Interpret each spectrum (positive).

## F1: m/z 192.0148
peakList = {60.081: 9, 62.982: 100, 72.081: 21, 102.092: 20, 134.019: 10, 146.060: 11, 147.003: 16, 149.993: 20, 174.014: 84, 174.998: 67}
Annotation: No confident formula. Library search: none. Elutes at 17 s.

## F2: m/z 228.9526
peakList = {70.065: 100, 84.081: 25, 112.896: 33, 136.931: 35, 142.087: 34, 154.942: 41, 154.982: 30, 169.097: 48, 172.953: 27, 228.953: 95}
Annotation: No confident formula. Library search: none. Elutes at 18 s.

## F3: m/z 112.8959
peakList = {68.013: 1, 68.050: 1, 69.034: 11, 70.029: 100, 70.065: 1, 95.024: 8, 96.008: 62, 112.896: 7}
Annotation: No confident formula. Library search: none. Elutes at 22 s.

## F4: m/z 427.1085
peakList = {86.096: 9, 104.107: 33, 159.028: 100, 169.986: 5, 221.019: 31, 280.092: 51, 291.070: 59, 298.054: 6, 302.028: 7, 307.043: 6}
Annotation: Fragments with one fitting formula: 104.107 C5H14NO+, 86.096 C5H12N+. Often a marker: 104.107 (choline); isomers are possible. No confident formula. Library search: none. Elutes at 28 s.

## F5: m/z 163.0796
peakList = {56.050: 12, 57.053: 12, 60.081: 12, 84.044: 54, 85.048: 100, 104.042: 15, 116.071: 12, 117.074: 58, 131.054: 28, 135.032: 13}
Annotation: The ion is C6H12NO4+. The selected precursor is its M+1 isotope peak. Elutes at 33 s.

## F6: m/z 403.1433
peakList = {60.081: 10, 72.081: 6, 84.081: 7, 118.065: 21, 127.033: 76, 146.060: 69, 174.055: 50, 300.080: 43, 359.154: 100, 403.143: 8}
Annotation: Mass differences fit CO2 to 359.154. Ranked ion formulas (unconfirmed): C19H23N4O4S+ (score 0.75, explains 100%). The first would be C19H22N4O4S as [M+H]+. Assuming C19H23N4O4S+: fragments: 359.154 C18H23N4O2S+, 300.080 C15H14N3O2S+, 174.055 C10H8NO2+, 146.060 C9H8NO+, 127.033 C5H7N2S+, 118.065 C8H8N+, 84.081 C5H10N+, 72.081 C4H10N+, 60.081 C3H10N+. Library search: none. Elutes at 43 s.

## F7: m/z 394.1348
peakList = {60.045: (29, "C2H6NO+"), 70.065: (56, "C4H8N+"), 150.055: (28, "C8H8NO2+"), 151.039: (59, "C8H7O3+"), 178.050: (30, "C9H8NO3+"), 179.034: (74, "C9H7O4+"), 182.045: (28, "C8H8NO4+"), 196.061: (31, "C9H10NO4+"), 316.103: (100, "C13H18NO8+ (loss of C2H6O3)"), 376.126: 42}
Annotation: [M+H]+ of C15H23NO11; a weak lead is CC(=O)NC1C(O)CC(O)(C(=O)O)OC1C(OC(C)=O)C(O)COC(C)=O or something close to it. Elutes at 71 s.
Candidates for C15H23NO11 [M+H]+, with the chance of each: CC(=O)NC1C(O)CC(O)(C(=O)O)OC1C(OC(C)=O)C(O)COC(C)=O, p=31% | CC(=O)NC1C(O)CC(O)(C(=O)O)OC1C(O)C(COC(C)=O)OC(C)=O, p=14% | CC(=O)NC(C(O)CC(=O)C(=O)O)C(O)C(OC(C)=O)C(O)COC(C)=O, p=6% | CC(=O)NC(C(O)CC(=O)C(=O)O)C(O)C(O)C(COC(C)=O)OC(C)=O, p=4% | not listed, p=45%

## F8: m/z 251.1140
peakList = {59.049: (16, "C3H7O+"), 67.054: (11, "C5H7+"), 69.070: (12, "C5H9+"), 81.070: (13, "C6H9+"), 137.046: (100, "C5H5N4O+"), 176.934: 12, 194.944: 19, 194.980: 15, 232.958: 12, 251.114: (32, "precursor")}
Annotation: Tentative composition C11H15N4O3+. Elutes at 87 s.

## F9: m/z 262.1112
peakList = {58.995: (23, "C2H3S+"), 70.065: (13, "C4H8N+"), 84.081: (15, "C5H10N+"), 86.006: (23, "C3H4NS+"), 95.086: (31, "C7H11+"), 120.081: (18, "C8H10N+"), 129.102: 13, 132.012: (40, "C4H6NO2S+"), 132.996: (16, "C4H5O3S+"), 262.111: (100, "precursor")}
Annotation: Ion C11H20NO4S+, likely [M+H]+ of C11H19NO4S; structure open. Class: Carboxylic acids and derivatives. Elutes at 135 s.
Candidates for C11H19NO4S [M+H]+, with the chance of each: O=C(O)CCCCCCC1NC(C(=O)O)CS1 (in silico), p=18% | not listed, p=82%

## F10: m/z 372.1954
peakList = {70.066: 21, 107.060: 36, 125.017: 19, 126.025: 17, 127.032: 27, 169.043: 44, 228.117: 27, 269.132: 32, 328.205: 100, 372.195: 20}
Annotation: Mass differences fit CO2 to 328.205. Fragments with one fitting formula: 107.060 C6H7N2+. Ranked ion formulas (unconfirmed): C17H30N3O4S+ (score 0.26, explains 73%). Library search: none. Elutes at 136 s.

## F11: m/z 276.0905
peakList = {58.995: (41, "C2H3S+"), 97.065: (34, "C6H9O+"), 98.060: (21, "C5H8NO+"), 140.071: (24, "C7H10NO2+"), 152.071: (83, "C8H10NO2+"), 184.097: (19, "C9H14NO3+ (loss of C2H4O2S)"), 198.059: (45, "C9H12NO2S+ (loss of C2H6O3)"), 244.064: (23, "C10H14NO4S+ (loss of CH4O)"), 258.080: (66, "C11H16NO4S+ (loss of H2O)"), 276.090: (100, "precursor")}
Annotation: Ion C11H18NO5S+, likely [M+H]+ of C11H17NO5S; structure open. Elutes at 137 s.

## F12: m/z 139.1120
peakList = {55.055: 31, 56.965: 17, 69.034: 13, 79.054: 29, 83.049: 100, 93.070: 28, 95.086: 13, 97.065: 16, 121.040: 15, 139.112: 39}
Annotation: Mass differences fit C3H6 to 97.065, C2H6O to 93.070, C4H8 to 83.049. Fragments with one fitting formula: 97.065 C6H9O+, 95.086 C7H11+, 93.070 C7H9+, 83.049 C5H7O+, 79.054 C6H7+, 69.034 C4H5O+, 55.055 C4H7+. No confident formula. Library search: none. Elutes at 139 s.

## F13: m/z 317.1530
peakList = {70.065: (23, "C4H8N+"), 76.022: (41, "C2H6NS+"), 79.054: (21, "C6H7+"), 83.049: (27, "C5H7O+"), 139.112: (100, "C9H15O+"), 162.022: (27, "C5H8NO3S+"), 179.049: (46, "C5H11N2O3S+"), 299.113: 19, 299.148: 31, 317.155: (38, "precursor")}
Annotation: Ion C14H25N2O4S+, likely [M+H]+ of C14H24N2O4S; structure open. Elutes at 139 s.
Candidates for C14H26N2O5S [M+H-H2O]+, with the chance of each: S-(4-hydroxy-1-oxononan-3-yl)cysteinylglycine, CCCCCC(O)C(CC=O)SCC(N)C(=O)NCC(=O)O, p=16% | CCCCCC(O)C(CC=O)SCC(NC(=O)CN)C(=O)O, p=5% | not listed, p=79%

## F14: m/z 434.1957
peakList = {70.065: (27, "C4H8N+"), 76.022: (65, "C2H6NS+"), 84.045: (32, "C4H6NO+"), 84.081: (22, "C5H10N+"), 127.112: (25, "C8H15O+"), 159.084: (100, "C8H15OS+"), 162.022: (25, "C5H8NO3S+"), 179.049: 36, 287.143: (97, "C13H23N2O3S+"), 359.164: (21, "C16H27N2O5S+ (loss of C2H5NO2)")}
Annotation: Ion C18H32N3O7S+, likely [M+H]+ of C18H31N3O7S; structure open. Class: Carboxylic acids and derivatives. Elutes at 144 s.
Candidates for C18H31N3O7S [M+H]+, with the chance of each: CCCCCC(=O)CCSCC(NC(=O)CCC(N)C(=O)O)C(=O)NCC(=O)O (in silico), p=22% | not listed, p=78%

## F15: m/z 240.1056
peakList = {79.054: (8, "C6H7+"), 84.044: (17, "C4H6NO+"), 84.081: (6, "C5H10N+"), 86.006: (51, "C3H4NS+"), 93.070: (6, "C7H9+"), 107.049: (10, "C7H7O+"), 132.011: (100, "C4H6NO2S+"), 166.050: 8, 180.066: 9, 240.104: (13, "precursor")}
Annotation: Tentative composition C12H18NO2S+. Elutes at 145 s.

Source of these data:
Sample origin: Mus musculus
Mass spectrometer: Q Exactive
Health: healthy
Setting: ileum
Time: 89 days post infection
Material: small intestine tissue
Method: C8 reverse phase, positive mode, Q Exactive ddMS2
Treatment: uninfected control
Distance from anus: 10 cm
Title: Mice GIMap Small-Intestine Positive
Accession: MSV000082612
